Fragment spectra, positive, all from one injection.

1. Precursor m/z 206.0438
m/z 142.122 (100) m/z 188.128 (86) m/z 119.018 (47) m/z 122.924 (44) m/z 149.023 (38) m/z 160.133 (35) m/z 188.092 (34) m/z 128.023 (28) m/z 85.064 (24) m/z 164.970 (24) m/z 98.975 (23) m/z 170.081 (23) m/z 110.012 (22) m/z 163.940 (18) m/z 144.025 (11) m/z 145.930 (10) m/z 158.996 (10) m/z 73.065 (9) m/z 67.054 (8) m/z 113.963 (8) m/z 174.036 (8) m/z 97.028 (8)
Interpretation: Fragments with one fitting formula: 97.028 C5H5O2+, 67.054 C5H7+. No confident formula. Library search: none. Retention 1.4 min.

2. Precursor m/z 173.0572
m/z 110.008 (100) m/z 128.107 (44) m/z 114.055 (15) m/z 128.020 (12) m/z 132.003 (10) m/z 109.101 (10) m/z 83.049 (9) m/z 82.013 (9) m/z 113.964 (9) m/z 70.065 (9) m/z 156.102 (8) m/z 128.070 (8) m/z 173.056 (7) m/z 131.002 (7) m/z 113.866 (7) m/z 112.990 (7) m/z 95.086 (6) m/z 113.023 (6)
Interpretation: Best ion formula, uncertain: C6H14KO3+. Another ion of the same compound would help confirm this. Some main peaks are unassigned, so the spectrum may be mixed. Retention 1.4 min.

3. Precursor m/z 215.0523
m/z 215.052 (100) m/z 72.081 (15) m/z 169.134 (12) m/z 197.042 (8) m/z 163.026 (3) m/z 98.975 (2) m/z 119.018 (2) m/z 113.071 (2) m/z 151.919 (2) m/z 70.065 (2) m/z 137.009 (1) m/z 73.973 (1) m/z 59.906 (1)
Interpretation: Neutral losses: H2O to 197.042. No confident formula. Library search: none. Retention 1.4 min.

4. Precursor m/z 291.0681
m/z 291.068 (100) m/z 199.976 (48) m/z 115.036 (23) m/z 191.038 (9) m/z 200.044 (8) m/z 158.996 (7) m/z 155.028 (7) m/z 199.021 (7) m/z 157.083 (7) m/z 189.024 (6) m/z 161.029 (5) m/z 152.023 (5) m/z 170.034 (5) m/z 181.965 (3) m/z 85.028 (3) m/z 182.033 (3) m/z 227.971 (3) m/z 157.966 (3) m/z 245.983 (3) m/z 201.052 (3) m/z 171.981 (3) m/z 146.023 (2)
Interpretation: Best ion formula, uncertain: C9H16NaO9+. Another ion of the same compound would help confirm this. Retention 1.4 min.

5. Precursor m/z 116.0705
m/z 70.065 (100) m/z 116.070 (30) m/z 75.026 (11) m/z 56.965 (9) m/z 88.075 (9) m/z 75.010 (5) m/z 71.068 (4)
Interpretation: [M+H]+ of C5H9NO2, probably Proline, O=C(O)C1CCCN1. Likely class: Carboxylic acids and derivatives. (p = 0.89). Retention 1.4 min.
Annotated peaks: 116.070: precursor | 88.075: C4H10NO+ loss of CO | 70.065: C4H8N+ pyrrolinium (proline/pyrrolidine immonium)
Ranked candidates for C5H9NO2 [M+H]+: 0.89 Proline, O=C(O)C1CCCN1 | 0.11 other

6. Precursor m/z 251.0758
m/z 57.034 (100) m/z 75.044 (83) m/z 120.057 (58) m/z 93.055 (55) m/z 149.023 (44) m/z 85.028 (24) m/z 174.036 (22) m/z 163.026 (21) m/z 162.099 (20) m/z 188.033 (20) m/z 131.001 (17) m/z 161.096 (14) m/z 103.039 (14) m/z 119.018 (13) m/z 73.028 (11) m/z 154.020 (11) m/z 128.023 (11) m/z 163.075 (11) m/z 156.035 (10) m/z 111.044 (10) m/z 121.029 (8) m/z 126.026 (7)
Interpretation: Ion C9H15O8+, likely [M+H]+ of C9H14O8; structure open. (p = 0.72). Retention 1.4 min.
Annotated peaks: 149.023: C8H5O3+ | 121.029: C7H5O2+ | 120.057: C8H8O+• | 111.044: C6H7O2+ | 103.039: C4H7O3+ | 93.055: C3H9O3+ | 85.028: C4H5O2+ | 75.044: C3H7O2+ | 73.028: C3H5O2+ | 57.034: C3H5O+
Ranked candidates for C9H14O8 [M+H]+: 0.17 O=C1OC(C(O)CO)C(OCC(O)CO)=C1O | 0.17 O=C1OC(C(O)CO)C(O)=C1OCC(O)CO | 0.03 CC(O)COOC1=C(O)C(=O)OC1C(O)CO | 0.63 other

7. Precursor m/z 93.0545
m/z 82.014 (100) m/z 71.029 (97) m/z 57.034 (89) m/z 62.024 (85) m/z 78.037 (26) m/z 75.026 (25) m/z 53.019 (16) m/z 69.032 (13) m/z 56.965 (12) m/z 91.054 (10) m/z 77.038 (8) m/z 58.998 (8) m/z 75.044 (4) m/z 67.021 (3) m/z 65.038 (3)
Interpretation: Composition C3H9O3+; not identified further. Some main peaks are unassigned, so the spectrum may be mixed. Retention 1.4 min.

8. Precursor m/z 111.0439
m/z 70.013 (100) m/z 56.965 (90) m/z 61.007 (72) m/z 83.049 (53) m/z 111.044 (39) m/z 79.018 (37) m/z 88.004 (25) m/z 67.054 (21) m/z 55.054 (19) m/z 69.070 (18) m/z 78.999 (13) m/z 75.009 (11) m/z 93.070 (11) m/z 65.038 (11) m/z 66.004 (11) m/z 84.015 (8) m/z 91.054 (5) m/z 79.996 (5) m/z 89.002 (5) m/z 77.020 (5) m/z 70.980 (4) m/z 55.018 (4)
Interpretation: Ion C6H7O2+, likely [M+H]+ of C6H6O2; structure open. Retention 1.4 min.

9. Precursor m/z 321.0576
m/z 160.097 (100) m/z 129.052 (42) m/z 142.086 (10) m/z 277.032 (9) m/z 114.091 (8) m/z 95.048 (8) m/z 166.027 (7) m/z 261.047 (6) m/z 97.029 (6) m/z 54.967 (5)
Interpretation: Fragments with one fitting formula: 160.097 C7H14NO3+, 142.086 C7H12NO2+, 114.091 C6H12NO+, 97.029 C5H5O2+. No confident formula. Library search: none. Retention 1.4 min.

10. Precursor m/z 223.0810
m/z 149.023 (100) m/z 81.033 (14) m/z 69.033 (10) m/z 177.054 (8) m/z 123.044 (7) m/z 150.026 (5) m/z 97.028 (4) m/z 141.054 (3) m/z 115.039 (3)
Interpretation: Ion C8H15O7+, likely [M+H]+ of C8H14O7; structure open. Retention 1.4 min.

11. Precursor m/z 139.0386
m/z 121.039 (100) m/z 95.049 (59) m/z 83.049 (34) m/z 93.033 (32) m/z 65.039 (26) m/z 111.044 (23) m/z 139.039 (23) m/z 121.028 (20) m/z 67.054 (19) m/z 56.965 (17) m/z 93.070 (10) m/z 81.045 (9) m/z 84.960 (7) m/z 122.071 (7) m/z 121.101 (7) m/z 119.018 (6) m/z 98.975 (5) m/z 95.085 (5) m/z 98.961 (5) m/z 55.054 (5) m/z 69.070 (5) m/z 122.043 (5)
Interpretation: Composition C7H7O3+; not identified further. (p = 1.00). Retention 1.4 min.
Annotated peaks: 139.039: precursor | 121.028: C7H5O2+ loss of H2O | 111.044: C6H7O2+ loss of CO | 95.049: C6H7O+ loss of CO2 | 93.033: C6H5O+ loss of CH2O2 | 83.049: C5H7O+ loss of C2O2 | 67.054: C5H7+ loss of C2O3 | 65.039: C5H5+ loss of C2H2O3 | 55.054: C4H7+ loss of C3O3
Ranked candidates: 0.06 Salicylic acid, O=C(O)c1ccccc1O as [M+H]+ | 0.04 3,4-dihydroxycyclohexa-1,5-diene-1-carboxylic acid, O=C(O)C1=CC(O)C(O)C=C1 as [M+H-H2O]+ | 0.90 other

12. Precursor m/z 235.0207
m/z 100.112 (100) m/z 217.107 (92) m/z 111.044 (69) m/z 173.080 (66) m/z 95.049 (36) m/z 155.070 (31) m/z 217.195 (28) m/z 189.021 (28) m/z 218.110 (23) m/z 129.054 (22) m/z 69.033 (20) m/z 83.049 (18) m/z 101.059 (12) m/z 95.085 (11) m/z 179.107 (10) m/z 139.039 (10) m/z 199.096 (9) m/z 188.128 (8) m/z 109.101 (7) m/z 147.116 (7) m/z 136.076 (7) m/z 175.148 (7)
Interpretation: Fragments with one fitting formula: 139.039 C7H7O3+, 111.044 C6H7O2+, 83.049 C5H7O+, 69.033 C4H5O+. No confident formula. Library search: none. Retention 1.4 min.

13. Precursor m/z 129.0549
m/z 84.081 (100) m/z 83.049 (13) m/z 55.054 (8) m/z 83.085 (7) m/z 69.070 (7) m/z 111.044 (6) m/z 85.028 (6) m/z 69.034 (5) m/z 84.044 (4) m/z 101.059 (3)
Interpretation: Neutral losses: CH2O2 to 83.049. Fragments with one fitting formula: 111.044 C6H7O2+, 85.028 C4H5O2+, 83.049 C5H7O+, 69.070 C5H9+, 69.034 C4H5O+, 55.054 C4H7+. No confident formula. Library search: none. Retention 1.5 min.

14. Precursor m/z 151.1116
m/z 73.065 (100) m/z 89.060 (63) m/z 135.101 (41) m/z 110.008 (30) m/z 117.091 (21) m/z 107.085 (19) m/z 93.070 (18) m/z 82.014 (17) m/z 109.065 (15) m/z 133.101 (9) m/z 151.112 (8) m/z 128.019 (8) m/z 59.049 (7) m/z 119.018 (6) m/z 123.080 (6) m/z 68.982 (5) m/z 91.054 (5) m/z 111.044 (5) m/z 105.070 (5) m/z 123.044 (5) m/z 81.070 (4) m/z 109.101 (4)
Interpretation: Composition C10H15O+; not identified further. Some main peaks are unassigned, so the spectrum may be mixed. Retention 1.5 min.

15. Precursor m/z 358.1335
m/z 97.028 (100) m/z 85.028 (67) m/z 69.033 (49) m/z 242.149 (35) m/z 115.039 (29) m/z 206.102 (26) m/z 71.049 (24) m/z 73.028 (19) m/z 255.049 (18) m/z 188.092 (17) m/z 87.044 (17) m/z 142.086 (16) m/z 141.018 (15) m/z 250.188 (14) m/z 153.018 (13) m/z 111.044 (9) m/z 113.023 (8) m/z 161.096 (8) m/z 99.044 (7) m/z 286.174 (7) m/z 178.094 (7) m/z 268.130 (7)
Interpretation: Best ion formula, uncertain: C12H24NO11+. (p = 0.82). Retention 1.5 min.
Annotated peaks: 255.049: C11H11O7+ | 206.102: C8H16NO5+ | 188.092: C8H14NO4+ | 161.096: C11H13O+ | 153.018: C7H5O4+ | 141.018: C6H5O4+ | 115.039: C5H7O3+ | 113.023: C5H5O3+ | 111.044: C6H7O2+ | 99.044: C5H7O2+ | 97.028: C5H5O2+ | 87.044: C4H7O2+ | 85.028: C4H5O2+ | 73.028: C3H5O2+ | 71.049: C4H7O+ | 69.033: C4H5O+

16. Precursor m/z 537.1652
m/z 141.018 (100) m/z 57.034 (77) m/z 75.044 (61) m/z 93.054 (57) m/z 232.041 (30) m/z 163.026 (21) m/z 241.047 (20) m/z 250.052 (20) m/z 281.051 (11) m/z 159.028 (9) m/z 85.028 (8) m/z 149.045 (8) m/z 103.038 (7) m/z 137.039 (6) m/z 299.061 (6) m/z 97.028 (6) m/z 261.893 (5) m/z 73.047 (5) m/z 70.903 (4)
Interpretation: Ion C18H33O18+, likely [2M+H]+ of C9H16O9; structure open. Another ion of the same compound would help confirm this. (p = 0.79). Retention 1.5 min.
Annotated peaks: 299.061: C9H15O11+ | 281.051: C9H13O10+ | 159.028: C6H7O5+ | 149.045: C5H9O5+ | 141.018: C6H5O4+ | 103.038: C4H7O3+ | 97.028: C5H5O2+ | 93.054: C3H9O3+ | 85.028: C4H5O2+ | 75.044: C3H7O2+ | 57.034: C3H5O+

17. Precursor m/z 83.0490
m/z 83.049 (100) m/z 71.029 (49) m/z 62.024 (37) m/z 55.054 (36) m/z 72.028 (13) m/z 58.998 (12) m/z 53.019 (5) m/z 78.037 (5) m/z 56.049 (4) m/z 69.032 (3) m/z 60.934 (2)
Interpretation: Ion C5H7O+, likely [M+H]+ of C5H6O; structure open. Retention 1.5 min.

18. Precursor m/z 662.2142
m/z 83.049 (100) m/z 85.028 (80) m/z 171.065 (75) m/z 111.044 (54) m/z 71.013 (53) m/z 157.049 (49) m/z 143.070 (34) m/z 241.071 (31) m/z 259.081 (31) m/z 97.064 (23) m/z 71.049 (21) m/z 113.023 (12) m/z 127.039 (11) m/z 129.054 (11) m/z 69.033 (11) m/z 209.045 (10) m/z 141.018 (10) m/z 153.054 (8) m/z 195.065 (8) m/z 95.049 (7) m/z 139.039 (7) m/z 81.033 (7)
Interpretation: Ion C24H40NO20+, likely [M+NH4]+ of C24H36O20; structure open. Likely class: Organooxygen compounds. (p = 0.89). Retention 1.5 min.
Annotated peaks: 259.081: C11H15O7+ | 241.071: C11H13O6+ | 209.045: C10H9O5+ | 195.065: C10H11O4+ | 171.065: C8H11O4+ | 157.049: C7H9O4+ | 153.054: C8H9O3+ | 143.070: C7H11O3+ | 141.018: C6H5O4+ | 139.039: C7H7O3+ | 129.054: C6H9O3+ | 127.039: C6H7O3+ | 113.023: C5H5O3+ | 111.044: C6H7O2+ | 97.064: C6H9O+ | 95.049: C6H7O+ | 85.028: C4H5O2+ | 83.049: C5H7O+ | 81.033: C5H5O+ | 71.049: C4H7O+ | 71.013: C3H3O2+ | 69.033: C4H5O+

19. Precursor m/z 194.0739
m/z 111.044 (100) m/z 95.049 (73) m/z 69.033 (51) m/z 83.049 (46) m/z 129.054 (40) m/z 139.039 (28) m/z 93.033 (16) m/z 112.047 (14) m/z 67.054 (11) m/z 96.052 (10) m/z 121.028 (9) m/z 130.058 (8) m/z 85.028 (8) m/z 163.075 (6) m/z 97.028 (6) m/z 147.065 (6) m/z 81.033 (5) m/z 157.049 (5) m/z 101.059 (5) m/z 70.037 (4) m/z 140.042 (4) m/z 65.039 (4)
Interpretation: [M+H]+ of C7H12O6, probably Quinic acid, O=C(O)C1(O)CC(O)C(O)C(O)C1. Likely class: Organooxygen compounds. What was isolated is the M+1 isotope of that ion. (p = 0.70). Retention 1.5 min.

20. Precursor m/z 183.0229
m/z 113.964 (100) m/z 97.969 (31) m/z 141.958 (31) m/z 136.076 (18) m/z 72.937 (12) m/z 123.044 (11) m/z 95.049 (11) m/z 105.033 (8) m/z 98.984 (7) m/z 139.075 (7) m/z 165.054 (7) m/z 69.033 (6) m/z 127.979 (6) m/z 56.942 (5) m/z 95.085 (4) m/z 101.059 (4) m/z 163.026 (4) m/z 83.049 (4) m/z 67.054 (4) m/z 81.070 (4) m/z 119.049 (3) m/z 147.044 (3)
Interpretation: Fragments with one fitting formula: 95.049 C6H7O+, 69.033 C4H5O+. No confident formula. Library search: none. Retention 1.5 min.

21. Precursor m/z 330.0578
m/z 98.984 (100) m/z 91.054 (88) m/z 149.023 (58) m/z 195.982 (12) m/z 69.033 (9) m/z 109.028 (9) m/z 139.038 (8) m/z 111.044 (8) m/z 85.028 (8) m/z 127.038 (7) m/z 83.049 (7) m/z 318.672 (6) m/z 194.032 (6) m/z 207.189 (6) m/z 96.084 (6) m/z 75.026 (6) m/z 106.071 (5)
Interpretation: Tentative formulas, best first: C9H17NO10P+ 0.63; C14H13NNaO7+ 0.30. Assuming C9H17NO10P+: assigned ions: 149.023 C8H5O3+, 139.038 C7H7O3+, 127.038 C6H7O3+, 111.044 C6H7O2+, 109.028 C6H5O2+, 98.984 H4O4P+, 91.054 C7H7+, 85.028 C4H5O2+, 83.049 C5H7O+, 69.033 C4H5O+. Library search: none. Retention 1.5 min.

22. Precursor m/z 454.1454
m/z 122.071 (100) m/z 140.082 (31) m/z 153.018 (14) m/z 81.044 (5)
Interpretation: Tentative formulas, best first: C19H24N3O10+ 0.65; C20H20N7O6+ 0.20; C20H28N3O5S2+ 0.15. Top candidate: [M+H]+ of C19H23N3O10. Assuming C19H24N3O10+: peaks explained: 153.018 C7H5O4+, 140.082 C6H10N3O+, 122.071 C6H8N3+, 81.044 C4H5N2+. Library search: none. Retention 1.6 min.

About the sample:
Listed for the study as a whole: Aspergillaceae sp., Meruliaceae sp.
Instrument: Q Exactive Plus
Sample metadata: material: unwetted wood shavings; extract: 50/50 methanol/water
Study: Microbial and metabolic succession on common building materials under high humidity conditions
Keywords: metabolomics, built environment, wood
